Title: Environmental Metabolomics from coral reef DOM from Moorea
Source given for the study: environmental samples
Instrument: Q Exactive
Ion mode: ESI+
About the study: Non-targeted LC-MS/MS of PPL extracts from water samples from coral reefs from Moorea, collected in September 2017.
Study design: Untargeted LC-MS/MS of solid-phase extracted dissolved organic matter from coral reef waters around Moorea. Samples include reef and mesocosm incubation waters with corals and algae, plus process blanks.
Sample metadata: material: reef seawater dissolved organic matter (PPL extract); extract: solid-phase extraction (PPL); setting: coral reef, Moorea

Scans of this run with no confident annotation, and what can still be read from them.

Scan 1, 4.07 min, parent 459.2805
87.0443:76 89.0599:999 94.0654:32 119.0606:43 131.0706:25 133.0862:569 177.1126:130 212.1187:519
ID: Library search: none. No formula scored well. By mass alone: 133.0862 C6H13O3+, 89.0599 C4H9O2+, 87.0443 C4H7O2+. Commonly read as 133.0862 (polyethylene glycol unit), 89.0599 (polyethylene glycol unit), though other structures fit.

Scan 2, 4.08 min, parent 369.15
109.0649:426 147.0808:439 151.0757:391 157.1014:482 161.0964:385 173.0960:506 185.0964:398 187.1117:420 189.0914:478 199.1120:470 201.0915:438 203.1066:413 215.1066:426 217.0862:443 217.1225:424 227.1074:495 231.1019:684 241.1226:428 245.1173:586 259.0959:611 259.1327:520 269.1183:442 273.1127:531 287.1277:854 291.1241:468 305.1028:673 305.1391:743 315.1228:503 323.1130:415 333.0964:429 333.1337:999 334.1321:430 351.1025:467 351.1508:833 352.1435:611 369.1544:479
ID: Likely calcium adduct ion: CaC13H31NO6S+. (p = 0.67)

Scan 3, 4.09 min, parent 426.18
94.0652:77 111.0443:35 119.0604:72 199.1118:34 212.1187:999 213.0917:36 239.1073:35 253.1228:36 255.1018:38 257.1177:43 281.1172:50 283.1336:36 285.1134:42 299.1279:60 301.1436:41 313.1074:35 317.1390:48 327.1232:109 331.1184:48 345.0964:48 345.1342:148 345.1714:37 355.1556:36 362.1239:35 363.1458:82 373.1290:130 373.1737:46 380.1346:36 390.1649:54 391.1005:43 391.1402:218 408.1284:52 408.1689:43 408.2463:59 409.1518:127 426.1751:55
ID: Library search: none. No formula scored well. By mass alone: 119.0604 C7H7N2+, 94.0652 C6H8N+.
